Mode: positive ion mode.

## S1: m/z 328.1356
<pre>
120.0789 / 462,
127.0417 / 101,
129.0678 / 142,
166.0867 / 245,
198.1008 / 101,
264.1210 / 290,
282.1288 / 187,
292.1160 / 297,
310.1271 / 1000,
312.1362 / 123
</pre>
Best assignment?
Precursor loses CH2O2 to 282.1288. Tentative formulas, best first: C13H23NNaO7+ 0.37. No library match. It comes off at 0.7 min.

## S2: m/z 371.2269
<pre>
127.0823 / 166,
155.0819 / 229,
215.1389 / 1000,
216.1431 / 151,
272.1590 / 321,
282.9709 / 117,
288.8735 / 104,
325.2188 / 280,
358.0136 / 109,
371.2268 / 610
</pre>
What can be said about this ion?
Ion C17H31N4O5+, likely [M+H]+ of C17H30N4O5; structure open. This scan alone may not settle the call. Estimated probability 0.78. It comes off at 2.3 min.
Fragment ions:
- m/z 155.0819 C7H11N2O2+
- m/z 215.1389 C10H19N2O3+
- m/z 272.1590 C12H22N3O4+ loss of C5H9NO
- m/z 325.2188 C16H29N4O3+ loss of CH2O2
- m/z 371.2268 C17H31N4O5+ precursor
Possible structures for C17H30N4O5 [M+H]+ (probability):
- 16% CC(C)C(N)C(=O)NCC(=O)N1CCCC1C(=O)NC(C(=O)O)C(C)C (in silico)
- 84% not listed

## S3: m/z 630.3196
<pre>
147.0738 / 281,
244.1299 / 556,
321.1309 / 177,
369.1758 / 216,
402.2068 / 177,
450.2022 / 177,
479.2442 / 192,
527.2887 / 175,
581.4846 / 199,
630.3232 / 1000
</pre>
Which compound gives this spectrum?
Formula: undetermined. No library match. It comes off at 3.1 min.

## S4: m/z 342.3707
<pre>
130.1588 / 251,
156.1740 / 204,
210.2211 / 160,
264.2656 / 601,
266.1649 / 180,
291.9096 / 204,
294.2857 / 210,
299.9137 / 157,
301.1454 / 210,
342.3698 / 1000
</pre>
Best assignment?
Small ions: 156.1740 C10H22N+, 130.1588 C8H20N+. Formula: undetermined. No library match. It comes off at 10.0 min.

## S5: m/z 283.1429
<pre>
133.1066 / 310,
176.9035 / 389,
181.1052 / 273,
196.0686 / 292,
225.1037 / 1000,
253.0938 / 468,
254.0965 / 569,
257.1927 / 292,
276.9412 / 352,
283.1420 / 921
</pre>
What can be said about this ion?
Ion formula probably C17H19N2O2+. This scan alone may not settle the call. Some main peaks are unassigned, so the spectrum may be mixed. It comes off at 10.5 min.

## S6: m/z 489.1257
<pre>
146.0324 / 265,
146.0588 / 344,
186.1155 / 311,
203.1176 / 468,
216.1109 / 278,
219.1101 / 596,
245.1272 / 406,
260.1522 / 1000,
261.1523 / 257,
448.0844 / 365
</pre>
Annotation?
Ion formula probably C21H22ClN6O6+. Estimated probability 0.58. It comes off at 11.4 min.
Fragment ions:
- m/z 146.0588 C9H8NO+
- m/z 260.1522 C13H18N5O+
Possible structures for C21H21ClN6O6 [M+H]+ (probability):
- 21% C=CCN(CC=C)c1cc(NC(C)=O)c(N=Nc2c(Cl)cc([N+](=O)[O-])cc2[N+](=O)[O-])cc1OC
- 79% not listed

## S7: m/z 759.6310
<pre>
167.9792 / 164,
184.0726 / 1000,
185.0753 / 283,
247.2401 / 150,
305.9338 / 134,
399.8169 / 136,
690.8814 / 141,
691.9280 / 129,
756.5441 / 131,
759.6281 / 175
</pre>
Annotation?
Ion formula probably C43H88N2O6P+. This scan alone may not settle the call. It comes off at 12.7 min.

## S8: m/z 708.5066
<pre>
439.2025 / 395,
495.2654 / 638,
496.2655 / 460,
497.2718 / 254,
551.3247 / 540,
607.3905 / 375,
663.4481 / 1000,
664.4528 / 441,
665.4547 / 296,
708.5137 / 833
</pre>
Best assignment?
Precursor loses C2H7N to 663.4481. Formula: undetermined. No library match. It comes off at 13.5 min.

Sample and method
Organism or sample type: Streptococcus sp. C150
MS platform: maXis
Run details: material: biofilm extract
Title: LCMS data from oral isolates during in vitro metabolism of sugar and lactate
Keywords: oral bacteria
